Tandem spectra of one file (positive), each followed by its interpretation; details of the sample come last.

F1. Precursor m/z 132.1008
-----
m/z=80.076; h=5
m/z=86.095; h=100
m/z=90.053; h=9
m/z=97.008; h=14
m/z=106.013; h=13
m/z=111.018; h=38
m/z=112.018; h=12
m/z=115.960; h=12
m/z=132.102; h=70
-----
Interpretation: [M+H]+ of C6H13NO2; a weak lead is Leucine, CC(C)CC(N)C(=O)O or something close to it. Likely class: Carboxylic acids and derivatives. It comes off at 9.3 min.
Assigned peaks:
  m/z 86.095 C5H12N+
  m/z 132.102 precursor
Candidates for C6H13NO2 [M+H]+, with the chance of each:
  0.61 Leucine, CC(C)CC(N)C(=O)O
  0.08 Isoleucine, CCC(C)C(N)C(=O)O
  0.31 none of these

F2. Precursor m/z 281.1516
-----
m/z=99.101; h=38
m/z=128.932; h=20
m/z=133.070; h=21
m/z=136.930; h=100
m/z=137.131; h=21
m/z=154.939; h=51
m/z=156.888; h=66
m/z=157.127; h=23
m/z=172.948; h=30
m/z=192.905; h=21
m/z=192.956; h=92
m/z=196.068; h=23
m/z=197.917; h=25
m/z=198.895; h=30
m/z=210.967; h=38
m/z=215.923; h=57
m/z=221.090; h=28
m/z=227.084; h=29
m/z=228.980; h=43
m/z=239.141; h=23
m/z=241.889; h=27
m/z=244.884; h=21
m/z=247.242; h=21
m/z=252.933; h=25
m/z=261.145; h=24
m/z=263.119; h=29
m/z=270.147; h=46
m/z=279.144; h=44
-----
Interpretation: Mass differences fit HF to 261.145, C2H2O to 239.141. It comes off at 9.2 min.

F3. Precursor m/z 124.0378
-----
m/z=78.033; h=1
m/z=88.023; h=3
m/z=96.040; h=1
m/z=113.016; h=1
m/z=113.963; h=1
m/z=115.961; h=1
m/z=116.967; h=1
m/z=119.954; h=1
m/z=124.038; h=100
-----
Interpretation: Ion formula probably C6H6NO2+. A better scan would help confirm this. It comes off at 9.3 min.

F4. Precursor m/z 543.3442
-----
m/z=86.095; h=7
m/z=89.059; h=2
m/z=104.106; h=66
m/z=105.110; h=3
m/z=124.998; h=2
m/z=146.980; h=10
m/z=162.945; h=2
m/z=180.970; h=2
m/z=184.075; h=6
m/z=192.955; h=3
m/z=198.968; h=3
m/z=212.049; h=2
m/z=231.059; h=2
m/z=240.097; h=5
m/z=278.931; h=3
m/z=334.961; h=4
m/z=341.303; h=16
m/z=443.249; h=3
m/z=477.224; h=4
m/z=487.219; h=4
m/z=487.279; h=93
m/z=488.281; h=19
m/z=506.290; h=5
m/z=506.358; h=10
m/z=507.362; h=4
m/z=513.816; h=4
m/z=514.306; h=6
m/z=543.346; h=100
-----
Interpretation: Mass differences fit C4H8 to 487.279. It comes off at 9.2 min.

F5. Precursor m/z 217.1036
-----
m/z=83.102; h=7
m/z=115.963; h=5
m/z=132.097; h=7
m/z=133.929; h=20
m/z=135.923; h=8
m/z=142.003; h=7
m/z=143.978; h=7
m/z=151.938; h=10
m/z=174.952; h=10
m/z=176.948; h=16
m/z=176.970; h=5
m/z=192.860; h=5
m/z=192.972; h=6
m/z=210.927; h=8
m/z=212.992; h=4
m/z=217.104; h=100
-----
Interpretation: Reads as inorganic or metal-containing ion. A better scan would help confirm this. It comes off at 9.1 min.

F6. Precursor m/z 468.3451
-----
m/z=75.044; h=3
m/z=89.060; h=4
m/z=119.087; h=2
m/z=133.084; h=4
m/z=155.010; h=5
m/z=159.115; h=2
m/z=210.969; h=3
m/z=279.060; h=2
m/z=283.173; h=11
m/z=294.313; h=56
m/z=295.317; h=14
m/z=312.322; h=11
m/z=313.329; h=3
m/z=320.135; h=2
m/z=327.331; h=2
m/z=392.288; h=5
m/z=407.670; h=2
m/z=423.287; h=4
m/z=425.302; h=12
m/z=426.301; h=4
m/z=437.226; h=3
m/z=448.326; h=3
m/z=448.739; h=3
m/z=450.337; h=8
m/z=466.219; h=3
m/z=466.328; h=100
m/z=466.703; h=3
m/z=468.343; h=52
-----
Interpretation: Ion formula C23H51NO6P+; adduct and structure open. It comes off at 9.4 min.

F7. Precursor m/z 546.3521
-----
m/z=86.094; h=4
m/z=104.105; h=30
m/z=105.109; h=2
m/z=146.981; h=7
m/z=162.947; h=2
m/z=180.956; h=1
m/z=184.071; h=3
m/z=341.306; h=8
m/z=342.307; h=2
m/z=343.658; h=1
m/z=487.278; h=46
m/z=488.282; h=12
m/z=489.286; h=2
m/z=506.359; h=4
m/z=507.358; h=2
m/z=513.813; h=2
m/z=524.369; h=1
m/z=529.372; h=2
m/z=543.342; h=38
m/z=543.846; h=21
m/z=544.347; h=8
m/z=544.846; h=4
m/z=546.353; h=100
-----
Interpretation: Probably LPC 18:0, C26H54NO7P, as [M+Na]+. It comes off at 9.2 min.
Assigned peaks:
  m/z 86.094 C5H12N+
  m/z 104.105 C5H14NO+
  m/z 146.981 C2H5NaO4P+
  m/z 487.278 C23H45NaO7P+
  m/z 506.359 C26H53NO6P+
  m/z 546.353 precursor

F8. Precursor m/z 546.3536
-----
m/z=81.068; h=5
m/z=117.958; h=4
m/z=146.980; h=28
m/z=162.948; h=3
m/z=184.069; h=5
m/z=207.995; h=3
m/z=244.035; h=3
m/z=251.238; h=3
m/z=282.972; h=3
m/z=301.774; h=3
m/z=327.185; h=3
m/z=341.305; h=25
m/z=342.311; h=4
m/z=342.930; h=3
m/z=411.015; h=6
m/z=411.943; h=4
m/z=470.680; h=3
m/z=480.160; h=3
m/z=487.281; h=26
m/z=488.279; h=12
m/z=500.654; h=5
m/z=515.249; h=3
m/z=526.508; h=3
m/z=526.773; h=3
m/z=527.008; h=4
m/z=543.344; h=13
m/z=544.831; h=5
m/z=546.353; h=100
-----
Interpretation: Ion formula C26H54NNaO7P+; adduct and structure open. This ion alone may not settle the call. It comes off at 9.1 min.

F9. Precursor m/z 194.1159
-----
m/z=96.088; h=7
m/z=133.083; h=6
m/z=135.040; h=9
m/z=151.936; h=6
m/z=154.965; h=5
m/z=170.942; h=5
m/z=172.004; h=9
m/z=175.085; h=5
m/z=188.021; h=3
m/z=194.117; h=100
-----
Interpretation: Ion formula C11H16NO2+; adduct and structure open. A better scan would help confirm this. It comes off at 9.1 min.

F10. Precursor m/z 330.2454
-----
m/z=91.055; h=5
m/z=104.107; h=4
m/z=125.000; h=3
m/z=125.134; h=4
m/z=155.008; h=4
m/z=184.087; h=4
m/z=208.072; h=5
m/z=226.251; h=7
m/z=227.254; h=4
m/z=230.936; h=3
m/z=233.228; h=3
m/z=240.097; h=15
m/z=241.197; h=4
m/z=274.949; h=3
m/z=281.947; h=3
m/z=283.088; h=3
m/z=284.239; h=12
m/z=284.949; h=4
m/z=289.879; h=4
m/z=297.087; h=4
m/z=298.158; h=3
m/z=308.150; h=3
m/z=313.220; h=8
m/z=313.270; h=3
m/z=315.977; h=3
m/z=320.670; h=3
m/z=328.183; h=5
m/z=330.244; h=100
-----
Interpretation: Mass differences fit CH2O2 to 284.239. It comes off at 9.1 min.

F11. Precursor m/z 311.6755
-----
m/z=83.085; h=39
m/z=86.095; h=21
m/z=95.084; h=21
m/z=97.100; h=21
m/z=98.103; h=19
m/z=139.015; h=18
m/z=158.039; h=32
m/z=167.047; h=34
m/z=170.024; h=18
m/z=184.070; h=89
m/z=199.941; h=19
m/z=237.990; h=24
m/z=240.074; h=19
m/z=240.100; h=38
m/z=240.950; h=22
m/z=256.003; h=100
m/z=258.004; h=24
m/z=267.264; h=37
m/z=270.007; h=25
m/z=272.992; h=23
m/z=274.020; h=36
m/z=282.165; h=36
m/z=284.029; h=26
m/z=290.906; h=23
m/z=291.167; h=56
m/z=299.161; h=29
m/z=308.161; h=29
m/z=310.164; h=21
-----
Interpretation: Not annotated. It comes off at 9.2 min.

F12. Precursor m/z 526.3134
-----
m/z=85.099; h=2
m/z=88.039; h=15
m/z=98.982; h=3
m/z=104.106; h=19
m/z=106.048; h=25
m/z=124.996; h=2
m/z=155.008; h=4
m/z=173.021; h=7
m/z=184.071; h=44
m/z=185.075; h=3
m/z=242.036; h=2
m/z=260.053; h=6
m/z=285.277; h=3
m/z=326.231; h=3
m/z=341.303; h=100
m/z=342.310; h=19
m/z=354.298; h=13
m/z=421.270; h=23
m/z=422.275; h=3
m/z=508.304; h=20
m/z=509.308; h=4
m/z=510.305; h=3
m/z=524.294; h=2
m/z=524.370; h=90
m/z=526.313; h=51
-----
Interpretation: Probably LPS 18:0, C24H48NO9P, as [M+H]+. It comes off at 9.3 min.
Assigned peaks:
  m/z 88.039 C3H6NO2+
  m/z 104.106 C5H14NO+
  m/z 106.048 C3H8NO3+
  m/z 155.008 C3H8O5P+
  m/z 184.071 C5H15NO4P+
  m/z 341.303 C21H41O3+
  m/z 354.298 C21H40NO3+
  m/z 421.270 C21H42O6P+
  m/z 526.313 precursor

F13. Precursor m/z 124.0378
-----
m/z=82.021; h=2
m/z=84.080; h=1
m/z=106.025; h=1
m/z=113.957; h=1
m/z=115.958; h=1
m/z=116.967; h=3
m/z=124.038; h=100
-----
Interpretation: Ion formula probably C6H6NO2+. A better scan would help confirm this. It comes off at 9.3 min.

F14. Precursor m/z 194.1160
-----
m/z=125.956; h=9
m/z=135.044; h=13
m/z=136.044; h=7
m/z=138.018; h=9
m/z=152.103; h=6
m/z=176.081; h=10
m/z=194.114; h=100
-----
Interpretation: Ion formula C11H16NO2+; adduct and structure open. A better scan would help confirm this. It comes off at 9.1 min.

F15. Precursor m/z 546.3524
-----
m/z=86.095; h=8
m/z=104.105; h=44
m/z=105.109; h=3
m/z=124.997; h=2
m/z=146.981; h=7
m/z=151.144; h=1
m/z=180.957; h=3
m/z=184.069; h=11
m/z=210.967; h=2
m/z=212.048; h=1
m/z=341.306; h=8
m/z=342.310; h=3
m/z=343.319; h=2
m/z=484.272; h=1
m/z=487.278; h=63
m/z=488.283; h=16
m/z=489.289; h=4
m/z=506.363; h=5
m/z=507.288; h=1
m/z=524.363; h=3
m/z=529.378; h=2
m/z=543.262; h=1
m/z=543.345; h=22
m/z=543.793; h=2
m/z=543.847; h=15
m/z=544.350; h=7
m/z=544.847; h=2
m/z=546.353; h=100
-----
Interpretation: Probably LPC 18:0, C26H54NO7P, as [M+Na]+. It comes off at 9.2 min.
Assigned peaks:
  m/z 86.095 C5H12N+
  m/z 104.105 C5H14NO+
  m/z 146.981 C2H5NaO4P+
  m/z 487.278 C23H45NaO7P+

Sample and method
Species: Mus musculus
Acquired on: maXis
Preparation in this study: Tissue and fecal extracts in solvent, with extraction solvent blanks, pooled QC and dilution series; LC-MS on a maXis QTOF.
Study: CalTech murine model autism study
